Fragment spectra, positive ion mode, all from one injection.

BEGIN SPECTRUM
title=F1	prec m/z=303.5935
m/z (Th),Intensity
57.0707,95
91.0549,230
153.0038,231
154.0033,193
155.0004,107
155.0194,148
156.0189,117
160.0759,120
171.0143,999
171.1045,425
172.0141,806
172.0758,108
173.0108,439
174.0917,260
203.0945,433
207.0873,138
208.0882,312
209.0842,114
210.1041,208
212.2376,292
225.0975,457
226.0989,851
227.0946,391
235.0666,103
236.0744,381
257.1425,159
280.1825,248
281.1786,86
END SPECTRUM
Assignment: Small ions: 91.0549 C7H7+, 57.0707 C4H9+. Often a marker: 91.0549 (benzyl or tropylium); isomers are possible. It comes off at 34.2 min.

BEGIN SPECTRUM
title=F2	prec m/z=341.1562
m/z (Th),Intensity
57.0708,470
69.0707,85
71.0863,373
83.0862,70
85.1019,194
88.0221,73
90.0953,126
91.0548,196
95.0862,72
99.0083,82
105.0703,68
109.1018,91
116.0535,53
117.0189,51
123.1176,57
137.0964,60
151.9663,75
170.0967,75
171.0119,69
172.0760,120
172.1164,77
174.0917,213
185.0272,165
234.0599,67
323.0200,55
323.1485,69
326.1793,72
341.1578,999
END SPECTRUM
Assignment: Best ion formula, uncertain: C15H26NaO7+. This spectrum alone may not be enough to confirm it. (p = 0.56). It comes off at 34.2 min.

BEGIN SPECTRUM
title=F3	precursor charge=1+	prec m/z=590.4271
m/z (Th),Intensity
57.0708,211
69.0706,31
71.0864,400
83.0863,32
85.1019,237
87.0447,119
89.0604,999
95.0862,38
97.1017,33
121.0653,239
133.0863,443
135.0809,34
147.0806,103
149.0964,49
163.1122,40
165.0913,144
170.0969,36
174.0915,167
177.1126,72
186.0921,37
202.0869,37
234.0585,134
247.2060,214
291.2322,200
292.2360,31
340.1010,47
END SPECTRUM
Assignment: Tentatively CCCCCCCCCc1ccc(OCCOCCOCCOCCOCCOCCOCCOCCO)cc1 or a related isomer (C31H56O9, [M+NH4]+). Likely class: Phenol ethers. (p = 0.53). It comes off at 34.1 min.
Ranked candidates for C31H56O9 [M+NH4]+: CCCCCCCCCc1ccc(OCCOCCOCCOCCOCCOCCOCCOCCO)cc1: 0.25 | CCCCCCC(C)(C)c1ccc(OCCOCCOCCOCCOCCOCCOCCOCCO)cc1: 0.07 | CCC(C)CCC(CC)c1ccc(OCCOCCOCCOCCOCCOCCOCCOCCO)cc1: 0.03 | none of these: 0.65

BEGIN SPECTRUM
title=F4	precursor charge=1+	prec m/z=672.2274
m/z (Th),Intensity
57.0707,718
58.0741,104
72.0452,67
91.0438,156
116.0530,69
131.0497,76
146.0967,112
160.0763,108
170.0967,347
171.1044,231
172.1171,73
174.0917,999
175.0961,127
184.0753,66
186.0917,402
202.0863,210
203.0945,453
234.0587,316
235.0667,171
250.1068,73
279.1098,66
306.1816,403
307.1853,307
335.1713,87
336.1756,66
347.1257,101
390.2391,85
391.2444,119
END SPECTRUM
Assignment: Small ions: 146.0967 C10H12N+, 72.0452 C3H6NO+, 57.0707 C4H9+. It comes off at 34.1 min.

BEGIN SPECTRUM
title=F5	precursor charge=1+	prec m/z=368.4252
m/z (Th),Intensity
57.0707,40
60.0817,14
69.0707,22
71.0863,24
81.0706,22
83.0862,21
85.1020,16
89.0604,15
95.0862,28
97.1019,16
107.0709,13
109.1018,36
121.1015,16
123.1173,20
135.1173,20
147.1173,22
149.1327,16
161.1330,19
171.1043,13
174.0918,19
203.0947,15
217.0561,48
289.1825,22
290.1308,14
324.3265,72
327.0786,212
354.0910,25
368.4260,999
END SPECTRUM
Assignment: Small ions: 109.1018 C8H13+, 95.0862 C7H11+, 57.0707 C4H9+. It comes off at 34.1 min.

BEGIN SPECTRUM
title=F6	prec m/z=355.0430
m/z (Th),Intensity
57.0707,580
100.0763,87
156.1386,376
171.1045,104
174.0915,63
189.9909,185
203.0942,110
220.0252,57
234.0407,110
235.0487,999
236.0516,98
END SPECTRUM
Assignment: Small ions: 100.0763 C5H10NO+, 57.0707 C4H9+. It comes off at 34.2 min.

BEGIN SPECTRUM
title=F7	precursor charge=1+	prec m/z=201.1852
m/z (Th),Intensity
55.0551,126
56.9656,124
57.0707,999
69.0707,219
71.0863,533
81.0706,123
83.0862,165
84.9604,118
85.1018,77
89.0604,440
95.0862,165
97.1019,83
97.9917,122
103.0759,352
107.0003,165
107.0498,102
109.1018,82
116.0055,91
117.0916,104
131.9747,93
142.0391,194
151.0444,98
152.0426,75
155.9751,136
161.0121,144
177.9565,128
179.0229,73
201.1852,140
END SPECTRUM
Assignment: Peaks explained: 103.0759 C5H11O2+, 71.0863 C5H11+, 57.0707 C4H9+. Tentatively Dodecanoic acid, CCCCCCCCCCCC(=O)O or a related isomer (C12H24O2, [M+H]+). Likely class: Fatty Acyls. (p = 0.68). It comes off at 34.1 min.
Ranked candidates for C12H24O2 [M+H]+: Dodecanoic acid, CCCCCCCCCCCC(=O)O: 0.29 | none of these: 0.71

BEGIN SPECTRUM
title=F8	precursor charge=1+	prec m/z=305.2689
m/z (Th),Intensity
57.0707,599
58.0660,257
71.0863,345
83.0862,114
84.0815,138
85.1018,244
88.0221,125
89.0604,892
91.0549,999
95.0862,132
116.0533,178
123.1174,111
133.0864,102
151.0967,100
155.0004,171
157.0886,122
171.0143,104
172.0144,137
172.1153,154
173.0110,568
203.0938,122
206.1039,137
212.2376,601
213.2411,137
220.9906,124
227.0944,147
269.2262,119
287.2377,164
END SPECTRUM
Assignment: Small ions: 91.0549 C7H7+, 89.0604 C4H9O2+, 57.0707 C4H9+. Often a marker: 91.0549 (benzyl or tropylium), 89.0604 (polyethylene glycol unit); isomers are possible. It comes off at 34.1 min.

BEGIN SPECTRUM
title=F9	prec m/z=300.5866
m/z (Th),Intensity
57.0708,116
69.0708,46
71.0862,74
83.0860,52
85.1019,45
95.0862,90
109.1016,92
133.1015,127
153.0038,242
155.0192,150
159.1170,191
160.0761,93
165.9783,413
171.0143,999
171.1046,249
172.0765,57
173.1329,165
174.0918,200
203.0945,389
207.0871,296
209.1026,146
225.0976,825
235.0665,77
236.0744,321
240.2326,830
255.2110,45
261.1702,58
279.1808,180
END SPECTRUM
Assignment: Small ions: 95.0862 C7H11+, 71.0862 C5H11+, 57.0708 C4H9+. It comes off at 34.2 min.

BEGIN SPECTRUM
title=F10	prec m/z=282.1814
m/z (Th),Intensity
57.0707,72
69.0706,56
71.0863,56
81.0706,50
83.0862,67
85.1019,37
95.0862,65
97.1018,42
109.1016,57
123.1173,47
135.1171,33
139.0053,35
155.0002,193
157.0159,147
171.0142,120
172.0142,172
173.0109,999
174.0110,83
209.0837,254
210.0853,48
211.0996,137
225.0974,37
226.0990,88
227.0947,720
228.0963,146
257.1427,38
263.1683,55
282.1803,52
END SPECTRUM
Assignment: Small ions: 95.0862 C7H11+, 83.0862 C6H11+, 57.0707 C4H9+. It comes off at 34.2 min.

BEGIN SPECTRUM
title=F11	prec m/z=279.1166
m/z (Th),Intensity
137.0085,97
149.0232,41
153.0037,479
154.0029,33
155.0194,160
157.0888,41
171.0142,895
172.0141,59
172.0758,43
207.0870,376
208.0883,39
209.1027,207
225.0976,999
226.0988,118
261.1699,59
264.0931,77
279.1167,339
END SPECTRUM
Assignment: Likely formula C14H18N2O2S ([M+H]+, ion C14H19N2O2S+). Much of the strong signal is not assigned to this ion. It comes off at 34.2 min.

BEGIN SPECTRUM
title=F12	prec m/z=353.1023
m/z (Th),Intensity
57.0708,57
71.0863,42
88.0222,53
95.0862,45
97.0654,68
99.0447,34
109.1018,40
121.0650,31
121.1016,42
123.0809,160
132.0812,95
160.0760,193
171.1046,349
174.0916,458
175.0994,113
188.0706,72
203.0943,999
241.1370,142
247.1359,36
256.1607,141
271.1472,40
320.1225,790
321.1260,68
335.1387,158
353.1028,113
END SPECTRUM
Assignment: Small ions: 132.0812 C9H10N+, 123.0809 C8H11O+, 97.0654 C6H9O+. It comes off at 34.1 min.

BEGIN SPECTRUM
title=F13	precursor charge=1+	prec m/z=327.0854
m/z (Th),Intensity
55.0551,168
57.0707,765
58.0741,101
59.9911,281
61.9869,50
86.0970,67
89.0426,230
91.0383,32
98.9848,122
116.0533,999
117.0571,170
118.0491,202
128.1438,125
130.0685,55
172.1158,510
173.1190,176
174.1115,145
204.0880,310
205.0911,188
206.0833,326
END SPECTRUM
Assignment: Ranked ion formulas (unconfirmed): C10H19N2O8S+ (66% of fragment height). Small ions: 86.0970 C5H12N+, 57.0707 C4H9+, 55.0551 C4H7+. It comes off at 34.1 min.

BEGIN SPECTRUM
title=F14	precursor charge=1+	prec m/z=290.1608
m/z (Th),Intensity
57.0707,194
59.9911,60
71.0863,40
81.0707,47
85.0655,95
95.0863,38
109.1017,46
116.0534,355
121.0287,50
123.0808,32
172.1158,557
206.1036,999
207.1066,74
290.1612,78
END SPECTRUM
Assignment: Ranked ion formulas (unconfirmed): C14H28NOS2+ (86% of fragment height). Small ions: 85.0655 C5H9O+, 57.0707 C4H9+. It comes off at 34.1 min.

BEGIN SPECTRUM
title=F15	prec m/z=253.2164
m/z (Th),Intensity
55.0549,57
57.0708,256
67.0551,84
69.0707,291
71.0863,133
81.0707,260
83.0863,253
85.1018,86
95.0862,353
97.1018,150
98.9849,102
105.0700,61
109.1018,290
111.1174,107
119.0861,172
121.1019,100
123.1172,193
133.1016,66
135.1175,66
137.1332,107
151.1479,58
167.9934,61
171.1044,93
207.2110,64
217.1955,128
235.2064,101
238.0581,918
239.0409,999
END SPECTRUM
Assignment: Assigned ions: 109.1018 C8H13+, 95.0862 C7H11+, 81.0707 C6H9+, 69.0707 C5H9+. Composition C16H29O2+; not identified further. (p = 1.00). It comes off at 34.2 min.

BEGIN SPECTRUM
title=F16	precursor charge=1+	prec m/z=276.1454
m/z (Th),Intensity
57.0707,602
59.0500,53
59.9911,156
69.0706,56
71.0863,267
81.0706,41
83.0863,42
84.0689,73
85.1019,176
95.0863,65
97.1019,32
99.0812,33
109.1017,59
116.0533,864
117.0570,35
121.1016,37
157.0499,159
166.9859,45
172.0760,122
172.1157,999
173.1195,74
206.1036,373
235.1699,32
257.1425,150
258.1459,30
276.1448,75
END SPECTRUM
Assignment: Likely formula C13H25NOS2 ([M+H]+, ion C13H26NOS2+). (p = 0.70). It comes off at 34.1 min.
Ranked candidates for C13H25NOS2 [M+H]+: CCCCN(CCCC)C(=S)SCCC(C)=O (in silico): 0.21 | none of these: 0.79

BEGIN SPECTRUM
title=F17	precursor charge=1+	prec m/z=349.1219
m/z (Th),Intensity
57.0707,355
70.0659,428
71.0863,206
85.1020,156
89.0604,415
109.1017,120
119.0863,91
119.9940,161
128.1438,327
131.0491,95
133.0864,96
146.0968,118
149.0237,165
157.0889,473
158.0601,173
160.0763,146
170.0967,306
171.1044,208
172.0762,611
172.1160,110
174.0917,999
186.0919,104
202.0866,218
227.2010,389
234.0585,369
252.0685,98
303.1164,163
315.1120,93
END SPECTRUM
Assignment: [M+H]+ of C17H20N2O4S; best candidate, uncertain: CN(C)c1cccc2c(S(=O)(=O)N3CCCC3C(=O)O)cccc12. (p = 0.54). It comes off at 34.2 min.
Ranked candidates for C17H20N2O4S [M+H]+: CN(C)c1cccc2c(S(=O)(=O)N3CCCC3C(=O)O)cccc12: 0.54 | none of these: 0.46

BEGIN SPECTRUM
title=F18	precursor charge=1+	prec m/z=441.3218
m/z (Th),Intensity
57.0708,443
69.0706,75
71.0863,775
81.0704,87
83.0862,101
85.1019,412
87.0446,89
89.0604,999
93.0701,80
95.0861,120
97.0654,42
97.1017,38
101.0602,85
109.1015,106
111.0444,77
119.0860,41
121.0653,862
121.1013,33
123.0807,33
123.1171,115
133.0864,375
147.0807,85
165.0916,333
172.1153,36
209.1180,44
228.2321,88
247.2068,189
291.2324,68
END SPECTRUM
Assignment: Main product ions: 247.2068 C17H27O+, 165.0916 C10H13O2+, 121.0653 C8H9O+, 85.1019 C6H13+, 71.0863 C5H11+, 57.0708 C4H9+. Tentatively CCCCCCCCCc1ccc(OCCOCCOCCOCCOCCO)cc1 or a related isomer (C25H44O6, [M+H]+). (p = 0.52). It comes off at 34.2 min.
Ranked candidates for C25H44O6 [M+H]+: CCCCCCCCCc1ccc(OCCOCCOCCOCCOCCO)cc1: 0.24 | none of these: 0.76

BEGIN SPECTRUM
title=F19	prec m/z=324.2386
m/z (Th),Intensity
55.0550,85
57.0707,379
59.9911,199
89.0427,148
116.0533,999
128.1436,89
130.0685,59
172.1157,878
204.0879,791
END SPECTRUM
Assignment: Small ions: 128.1436 C8H18N+, 57.0707 C4H9+, 55.0550 C4H7+. It comes off at 34.1 min.

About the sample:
Source given for the study: environmental samples
Method: amino acid targeted analysis
Material: fracking fluid
Dataset: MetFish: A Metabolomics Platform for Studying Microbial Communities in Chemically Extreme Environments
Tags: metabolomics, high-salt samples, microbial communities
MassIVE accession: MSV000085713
